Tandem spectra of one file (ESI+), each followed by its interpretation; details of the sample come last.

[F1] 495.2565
81.070; 1089 [C6H9+] | 93.070; 1063 [C7H9+] | 95.086; 1290 [C7H11+] | 105.070; 977 [C8H9+] | 107.086; 880 [C8H11+] | 119.086; 1737 [C9H11+] | 121.101; 922 [C9H13+] | 131.085; 761 [C10H11+] | 133.101; 1760 | 135.117; 664 [C10H15+] | 145.101; 1279 [C11H13+] | 147.117; 824 [C11H15+] | 159.117; 1288 [C12H15+] | 173.133; 763 [C13H17+] | 175.148; 2778 [C13H19+] | 215.180; 1440 [C16H23+] | 315.193; 2624 [C18H28NaO3+ (C6H12O6 lost)] | 375.214; 3908 [C20H32NaO5+ (C4H8O4 lost)] | 420.181; 748 | 435.236; 6450 [C22H36NaO7+ (C2H4O2 lost)] | 436.238; 686 | 495.256; 9999 [C24H40NaO9+ (precursor)]
Result: C24H40NaO9+; most likely C24H40O9 as [M+Na]+. No structure assigned. tR 5.6 min.

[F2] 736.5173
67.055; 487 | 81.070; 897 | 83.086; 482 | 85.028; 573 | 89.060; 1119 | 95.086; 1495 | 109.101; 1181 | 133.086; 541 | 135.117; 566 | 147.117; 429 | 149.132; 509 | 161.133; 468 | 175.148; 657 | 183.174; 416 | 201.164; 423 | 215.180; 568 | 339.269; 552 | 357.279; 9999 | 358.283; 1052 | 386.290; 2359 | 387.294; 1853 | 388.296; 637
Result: Low-mass fragments fit 149.132 C11H17+, 135.117 C10H15+, 109.101 C8H13+, 95.086 C7H11+, 89.060 C4H9O2+, 85.028 C4H5O2+, 81.070 C6H9+. Formula: undetermined. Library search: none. tR 5.6 min.

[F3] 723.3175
67.054; 4455 [C5H7+] | 79.054; 3620 [C6H7+] | 81.070; 4553 [C6H9+] | 89.060; 7538 [C4H9O2+] | 91.054; 5209 [C7H7+] | 93.070; 5737 [C7H9+] | 95.086; 6542 [C7H11+] | 105.070; 5458 [C8H9+] | 107.086; 3083 [C8H11+] | 117.070; 3618 [C9H9+] | 119.086; 3530 [C9H11+] | 129.070; 3357 [C10H9+] | 131.085; 5117 [C10H11+] | 133.101; 3017 | 143.086; 3833 [C11H11+] | 145.101; 4328 [C11H13+] | 155.086; 4336 [C12H11+] | 157.101; 3144 [C12H13+] | 169.101; 5058 [C13H13+] | 225.164; 9999 [C17H21+] | 226.167; 3420 | 285.184; 6713 [C19H25O2+]
Result: Tentative composition C34H52NaO15+. Another ion of the same compound would help confirm this. tR 5.6 min.

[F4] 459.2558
57.070; 178 [C4H9+] | 60.081; 76 | 67.055; 77 [C5H7+] | 71.086; 154 [C5H11+] | 73.029; 73 [C3H5O2+] | 81.070; 146 [C6H9+] | 85.028; 755 [C4H5O2+] | 85.101; 68 [C6H13+] | 87.044; 127 [C4H7O2+] | 89.060; 1678 [C4H9O2+] | 95.085; 150 [C7H11+] | 109.101; 134 [C8H13+] | 119.085; 65 | 133.086; 830 | 165.091; 158 [C10H13O2+] | 177.112; 215 [C8H17O4+] | 195.123; 152 [C8H19O5+] | 363.310; 427 | 393.177; 116 | 413.165; 176 | 431.176; 215 | 459.256; 9999 [C21H40NaO9+ (precursor)]
Result: C21H40NaO9+; most likely C21H40O9 as [M+Na]+. No structure assigned. Another ion of the same compound would help confirm this. tR 5.7 min.

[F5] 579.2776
81.070; 2810 [C6H9+] | 89.060; 3117 [C4H9O2+] | 91.054; 2074 [C7H7+] | 93.070; 2236 [C7H9+] | 95.085; 2363 [C7H11+] | 105.070; 2361 [C8H9+] | 107.085; 2314 [C8H11+] | 117.070; 2724 [C9H9+] | 119.086; 3913 [C9H11+] | 121.101; 1924 [C9H13+] | 131.085; 3305 [C10H11+] | 133.101; 2331 | 145.101; 5585 [C11H13+] | 159.117; 3169 [C12H15+] | 173.132; 2347 [C13H17+] | 201.164; 9999 [C15H21+] | 202.167; 3078 | 261.185; 3532 [C17H25O2+] | 399.214; 1943 [C22H32NaO5+ (C6H12O6 lost)] | 459.235; 2474 [C24H36NaO7+ (C4H8O4 lost)] | 519.258; 3259 | 579.277; 5668 [C28H44NaO11+ (precursor)]
Result: Tentative composition C28H44NaO11+. tR 5.7 min.

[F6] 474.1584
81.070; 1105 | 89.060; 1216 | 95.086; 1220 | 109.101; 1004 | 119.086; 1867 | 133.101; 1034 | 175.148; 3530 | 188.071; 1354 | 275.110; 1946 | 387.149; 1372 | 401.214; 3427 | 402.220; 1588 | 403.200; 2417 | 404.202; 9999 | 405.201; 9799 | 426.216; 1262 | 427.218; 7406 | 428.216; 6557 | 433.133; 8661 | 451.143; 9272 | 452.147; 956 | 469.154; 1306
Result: Low-mass fragments fit 119.086 C9H11+, 109.101 C8H13+, 95.086 C7H11+, 89.060 C4H9O2+, 81.070 C6H9+. Formula: undetermined. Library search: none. tR 5.7 min.

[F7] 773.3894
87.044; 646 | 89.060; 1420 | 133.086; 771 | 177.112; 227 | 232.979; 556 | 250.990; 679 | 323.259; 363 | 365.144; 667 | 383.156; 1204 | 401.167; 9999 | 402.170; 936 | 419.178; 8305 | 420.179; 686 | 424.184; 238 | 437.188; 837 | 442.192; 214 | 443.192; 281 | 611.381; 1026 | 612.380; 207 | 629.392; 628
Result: Low-mass fragments fit 89.060 C4H9O2+, 87.044 C4H7O2+. Formula: undetermined. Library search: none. tR 5.7 min.

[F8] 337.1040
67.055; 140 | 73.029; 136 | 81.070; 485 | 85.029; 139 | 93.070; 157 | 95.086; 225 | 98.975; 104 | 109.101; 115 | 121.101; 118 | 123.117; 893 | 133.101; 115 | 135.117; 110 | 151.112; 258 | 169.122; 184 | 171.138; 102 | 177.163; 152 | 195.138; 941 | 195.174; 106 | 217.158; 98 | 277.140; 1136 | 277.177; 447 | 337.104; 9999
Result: Composition C18H18NaO5+; not identified further. Another ion of the same compound would help confirm this. tR 5.7 min.

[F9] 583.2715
81.070; 2732 [C6H9+] | 89.060; 3244 [C4H9O2+] | 91.054; 2939 [C7H7+] | 93.070; 3728 [C7H9+] | 95.085; 3379 [C7H11+] | 105.070; 3288 [C8H9+] | 107.086; 3051 [C8H11+] | 117.070; 2566 [C9H9+] | 119.086; 4956 [C9H11+] | 121.101; 2357 [C9H13+] | 131.086; 4560 [C10H11+] | 133.101; 3061 | 145.101; 6274 [C11H13+] | 147.117; 2365 [C11H15+] | 159.117; 4982 [C12H15+] | 173.132; 2375 [C13H17+] | 201.164; 9999 [C15H21+] | 343.188; 5253 [C19H28NaO4+] | 403.208; 6132 [C21H32NaO6+ (C6H12O6 lost)] | 463.227; 4907 | 523.249; 6567 | 583.269; 8110 [C27H44NaO12+ (precursor)]
Result: C27H44NaO12+; most likely C27H44O12 as [M+Na]+. No structure assigned. Another ion of the same compound would help confirm this. tR 5.7 min.

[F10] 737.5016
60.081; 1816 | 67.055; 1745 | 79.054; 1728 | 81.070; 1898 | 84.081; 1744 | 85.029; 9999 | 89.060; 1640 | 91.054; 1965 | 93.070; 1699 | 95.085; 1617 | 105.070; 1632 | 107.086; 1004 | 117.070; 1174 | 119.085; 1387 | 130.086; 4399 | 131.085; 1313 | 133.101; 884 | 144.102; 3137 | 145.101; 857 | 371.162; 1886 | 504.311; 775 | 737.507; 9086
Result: Low-mass fragments fit 145.101 C11H13+, 144.102 C7H14NO2+, 131.085 C10H11+, 130.086 C6H12NO2+, 119.085 C9H11+, 117.070 C9H9+, 107.086 C8H11+, 105.070 C8H9+, 95.085 C7H11+, 93.070 C7H9+, 91.054 C7H7+, 89.060 C4H9O2+, 85.029 C4H5O2+, 84.081 C5H10N+, 81.070 C6H9+, 79.054 C6H7+, 67.055 C5H7+, 60.081 C3H10N+. Possible markers: 91.054 (benzyl or tropylium), 89.060 (polyethylene glycol unit), 85.029 (the acylcarnitine marker). Formula: undetermined. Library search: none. tR 5.7 min.

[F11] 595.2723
67.054; 1228 [C5H7+] | 79.054; 1786 [C6H7+] | 81.070; 1758 [C6H9+] | 89.060; 2646 [C4H9O2+] | 91.054; 1759 [C7H7+] | 93.070; 1623 [C7H9+] | 95.085; 1650 [C7H11+] | 105.070; 1618 [C8H9+] | 107.086; 1359 [C8H11+] | 119.086; 1975 [C9H11+] | 121.101; 1376 [C9H13+] | 131.086; 1979 [C10H11+] | 133.101; 1321 | 145.101; 1520 [C11H13+] | 147.117; 1172 [C11H15+] | 159.117; 1827 [C12H15+] | 273.185; 1340 [C18H25O2+] | 355.188; 3371 [C20H28NaO4+] | 415.209; 3818 [C22H32NaO6+ (C6H12O6 lost)] | 475.229; 2900 [C24H36NaO8+ (C4H8O4 lost)] | 535.251; 3303 [C26H40NaO10+ (C2H4O2 lost)] | 595.272; 9999 [C28H44NaO12+ (precursor)]
Result: Tentative composition C28H44NaO12+. Another ion of the same compound would help confirm this. tR 5.7 min.

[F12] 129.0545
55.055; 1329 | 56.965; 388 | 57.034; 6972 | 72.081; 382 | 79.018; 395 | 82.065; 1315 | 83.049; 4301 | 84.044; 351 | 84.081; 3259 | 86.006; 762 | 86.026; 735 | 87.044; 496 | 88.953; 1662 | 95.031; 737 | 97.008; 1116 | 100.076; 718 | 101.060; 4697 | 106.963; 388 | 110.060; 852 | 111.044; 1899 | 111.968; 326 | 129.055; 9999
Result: Losses from the precursor: H2O to 111.044, CO to 101.060, CH2O2 to 83.049, C2H2O3 to 55.055. Low-mass fragments fit 111.044 C6H7O2+, 101.060 C5H9O2+, 87.044 C4H7O2+, 84.044 C4H6NO+, 83.049 C5H7O+, 57.034 C3H5O+, 55.055 C4H7+. Formula: undetermined. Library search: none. tR 5.7 min.

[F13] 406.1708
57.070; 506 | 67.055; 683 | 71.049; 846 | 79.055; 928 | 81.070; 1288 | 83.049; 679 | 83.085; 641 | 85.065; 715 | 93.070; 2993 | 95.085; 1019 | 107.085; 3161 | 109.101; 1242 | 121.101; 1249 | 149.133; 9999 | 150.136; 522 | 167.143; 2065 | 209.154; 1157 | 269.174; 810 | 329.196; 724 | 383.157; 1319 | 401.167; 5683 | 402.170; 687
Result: Low-mass fragments fit 167.143 C11H19O+, 149.133 C11H17+, 121.101 C9H13+, 109.101 C8H13+, 107.085 C8H11+, 95.085 C7H11+, 93.070 C7H9+, 85.065 C5H9O+, 83.085 C6H11+, 83.049 C5H7O+, 81.070 C6H9+, 79.055 C6H7+, 71.049 C4H7O+, 67.055 C5H7+, 57.070 C4H9+. Formula: undetermined. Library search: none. tR 5.7 min.

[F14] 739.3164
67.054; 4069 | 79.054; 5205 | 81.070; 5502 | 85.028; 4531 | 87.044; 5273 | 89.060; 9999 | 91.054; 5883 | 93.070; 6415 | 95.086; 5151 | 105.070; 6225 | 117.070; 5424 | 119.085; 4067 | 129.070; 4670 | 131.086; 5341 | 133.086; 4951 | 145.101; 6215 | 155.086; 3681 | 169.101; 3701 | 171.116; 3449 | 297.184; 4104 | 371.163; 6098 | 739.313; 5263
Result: Ranked ion formulas (unconfirmed): C36H51O16+ (100% of fragment height). Top candidate: [M+H]+ of C36H50O16. Assuming C36H51O16+: assigned ions: 371.163 C25H23O3+, 297.184 C20H25O2+, 171.116 C13H15+, 169.101 C13H13+, 155.086 C12H11+, 145.101 C11H13+, 131.086 C10H11+, 129.070 C10H9+, 119.085 C9H11+, 117.070 C9H9+, 105.070 C8H9+, 95.086 C7H11+, 93.070 C7H9+, 91.054 C7H7+, 89.060 C4H9O2+, 87.044 C4H7O2+, 85.028 C4H5O2+, 81.070 C6H9+, 79.054 C6H7+, 67.054 C5H7+. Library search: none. tR 5.8 min.

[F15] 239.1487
55.055; 322 | 56.965; 381 | 57.070; 392 | 67.054; 322 | 69.070; 478 [C5H9+ (C5H14O6 lost)] | 81.070; 488 [C6H9+ (C4H14O6 lost)] | 83.086; 254 | 84.960; 209 | 89.060; 9999 [C4H9O2+ (C6H14O4 lost)] | 90.063; 219 | 95.086; 533 [C7H11+ (C3H12O6 lost)] | 109.101; 282 | 133.086; 3772 | 151.096; 364 | 178.111; 548 | 187.117; 772 | 196.122; 1404 | 205.128; 301 | 239.151; 387 [C10H23O6+ (precursor)]
Result: [M+H]+ of C10H22O6; probably pentaethylene glycol, OCCOCCOCCOCCOCCO or a near isomer. Likely class: Organooxygen compounds. tR 5.8 min.
Possible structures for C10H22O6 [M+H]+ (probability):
  pentaethylene glycol, OCCOCCOCCOCCOCCO, p=46%
  not listed, p=54%

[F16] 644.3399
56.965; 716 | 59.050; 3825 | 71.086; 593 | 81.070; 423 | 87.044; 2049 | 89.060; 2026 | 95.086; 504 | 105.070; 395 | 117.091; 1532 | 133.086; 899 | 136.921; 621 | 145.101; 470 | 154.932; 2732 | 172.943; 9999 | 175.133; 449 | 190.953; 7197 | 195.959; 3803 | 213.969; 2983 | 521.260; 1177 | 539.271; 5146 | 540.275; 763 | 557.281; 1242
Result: Low-mass fragments fit 117.091 C6H13O2+, 95.086 C7H11+, 89.060 C4H9O2+, 87.044 C4H7O2+, 71.086 C5H11+, 59.050 C3H7O+. Possible markers: 89.060 (polyethylene glycol unit). Formula: undetermined. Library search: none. tR 5.8 min.

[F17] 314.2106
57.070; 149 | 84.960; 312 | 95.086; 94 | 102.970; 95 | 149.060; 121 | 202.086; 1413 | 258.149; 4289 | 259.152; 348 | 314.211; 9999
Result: Losses from the precursor: C4H8 to 258.149. Ranked ion formulas (unconfirmed): C20H28NO2+ (69% of fragment height). Top candidate: [M+H]+ of C20H27NO2. Assuming C20H28NO2+: fragments: 258.149 C16H20NO2+, 202.086 C12H12NO2+. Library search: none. tR 5.8 min.

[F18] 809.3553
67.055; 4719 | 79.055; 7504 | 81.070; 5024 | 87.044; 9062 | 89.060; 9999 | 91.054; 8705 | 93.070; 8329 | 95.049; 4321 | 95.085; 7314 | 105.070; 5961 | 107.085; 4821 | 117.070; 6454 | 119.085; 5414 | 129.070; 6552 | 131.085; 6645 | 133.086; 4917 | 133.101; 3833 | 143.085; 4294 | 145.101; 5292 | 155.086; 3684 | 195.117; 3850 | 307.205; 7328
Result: Low-mass fragments fit 155.086 C12H11+, 145.101 C11H13+, 143.085 C11H11+, 131.085 C10H11+, 129.070 C10H9+, 119.085 C9H11+, 117.070 C9H9+, 107.085 C8H11+, 105.070 C8H9+, 95.085 C7H11+, 95.049 C6H7O+, 93.070 C7H9+, 91.054 C7H7+, 89.060 C4H9O2+, 87.044 C4H7O2+, 81.070 C6H9+, 79.055 C6H7+, 67.055 C5H7+. Possible markers: 91.054 (benzyl or tropylium), 89.060 (polyethylene glycol unit). Formula: undetermined. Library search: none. tR 5.8 min.

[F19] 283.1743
57.070; 1433 [C4H9+] | 67.055; 908 [C5H7+] | 69.070; 981 [C5H9+] | 71.086; 785 [C5H11+] | 81.070; 1744 [C6H9+] | 83.086; 1044 [C6H11+] | 85.101; 619 [C6H13+ (C6H14O7 lost)] | 89.060; 9999 [C4H9O2+ (C8H18O5 lost)] | 93.070; 652 [C7H9+ (C5H18O7 lost)] | 95.086; 2286 [C7H11+ (C5H16O7 lost)] | 97.101; 742 [C7H13+ (C5H14O7 lost)] | 107.085; 855 [C8H11+ (C4H16O7 lost)] | 109.101; 944 [C8H13+ (C4H14O7 lost)] | 121.101; 1029 [C9H13+ (C3H14O7 lost)] | 123.117; 823 [C9H15+ (C3H12O7 lost)] | 133.086; 4043 | 135.117; 743 [C10H15+ (C2H12O7 lost)] | 149.133; 600 [C11H17+ (CH10O7 lost)] | 163.148; 575 | 177.112; 604 [C8H17O4+ (C4H10O3 lost)] | 195.138; 862 | 228.978; 562
Result: [M+H]+ of C12H26O7; best candidate, uncertain: Hexaethylene glycol, OCCOCCOCCOCCOCCOCCO. tR 5.8 min.
Possible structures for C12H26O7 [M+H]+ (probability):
  Hexaethylene glycol, OCCOCCOCCOCCOCCOCCO, p=58%
  not listed, p=42%

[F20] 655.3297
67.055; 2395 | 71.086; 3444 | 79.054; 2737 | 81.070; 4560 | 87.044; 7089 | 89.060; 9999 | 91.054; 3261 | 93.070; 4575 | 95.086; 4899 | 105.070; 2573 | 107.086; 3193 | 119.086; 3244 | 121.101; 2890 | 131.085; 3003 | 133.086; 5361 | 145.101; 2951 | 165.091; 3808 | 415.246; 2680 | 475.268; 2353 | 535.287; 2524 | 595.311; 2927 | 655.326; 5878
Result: Losses from the precursor: C2H4O2 to 595.311, C6H12O6 to 475.268. Low-mass fragments fit 145.101 C11H13+, 131.085 C10H11+, 121.101 C9H13+, 119.086 C9H11+, 107.086 C8H11+, 105.070 C8H9+, 95.086 C7H11+, 93.070 C7H9+, 91.054 C7H7+, 89.060 C4H9O2+, 87.044 C4H7O2+, 81.070 C6H9+, 79.054 C6H7+, 71.086 C5H11+, 67.055 C5H7+. Possible markers: 91.054 (benzyl or tropylium), 89.060 (polyethylene glycol unit). Ranked ion formulas (unconfirmed): C31H52NaO13+ (100% of fragment height). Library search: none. tR 5.8 min.

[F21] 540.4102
57.034; 9999 [C3H5O+] | 59.050; 2895 [C3H7O+] | 81.070; 665 [C6H9+] | 87.044; 312 | 89.060; 388 | 97.065; 371 | 99.080; 1929 [C6H11O+] | 101.096; 504 [C6H13O+] | 115.075; 1656 [C6H11O2+] | 117.091; 703 [C6H13O2+] | 133.086; 213 | 157.122; 4560 [C9H17O2+] | 175.133; 275 | 215.164; 393 | 227.201; 321 | 447.347; 372
Result: C27H58NO9+; most likely C27H54O9 as [M+NH4]+. No structure assigned. This scan alone may not settle the call. tR 5.8 min.
Possible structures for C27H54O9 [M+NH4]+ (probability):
  C=CCOCC(C)OCC(C)OCC(C)OCC(C)OCC(C)OCC(C)OCC(C)OCC(C)O (in silico), p=7%
  C=CCOC(C)COC(C)COC(C)COC(C)COC(C)COC(C)COC(C)COC(C)CO (in silico), p=4%
  not listed, p=89%

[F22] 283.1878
57.070; 695 [C4H9+] | 67.055; 299 [C5H7+] | 69.070; 360 [C5H9+] | 71.086; 431 [C5H11+] | 81.070; 577 [C6H9+] | 83.086; 338 [C6H11+] | 89.060; 3144 | 93.070; 289 [C7H9+ (C7H19NaO4 lost)] | 95.085; 771 [C7H11+ (C7H17NaO4 lost)] | 97.101; 267 [C7H13+ (C7H15NaO4 lost)] | 107.085; 398 [C8H11+ (C6H17NaO4 lost)] | 109.101; 522 [C8H13+ (C6H15NaO4 lost)] | 121.101; 323 [C9H13+ (C5H15NaO4 lost)] | 123.117; 252 [C9H15+ (C5H13NaO4 lost)] | 133.086; 1195 | 135.117; 303 [C10H15+ (C4H13NaO4 lost)] | 149.132; 355 [C11H17+ (C3H11NaO4 lost)] | 177.112; 215 | 195.138; 1003 [C12H19O2+ (C2H9NaO2 lost)] | 228.979; 536 | 246.989; 219 | 283.188; 9999 [C14H28NaO4+ (precursor)]
Result: C14H28NaO4+; most likely C14H28O4 as [M+Na]+. No structure assigned. tR 5.8 min.

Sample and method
Source: Homo sapiens
Acquired on: Q Exactive
Study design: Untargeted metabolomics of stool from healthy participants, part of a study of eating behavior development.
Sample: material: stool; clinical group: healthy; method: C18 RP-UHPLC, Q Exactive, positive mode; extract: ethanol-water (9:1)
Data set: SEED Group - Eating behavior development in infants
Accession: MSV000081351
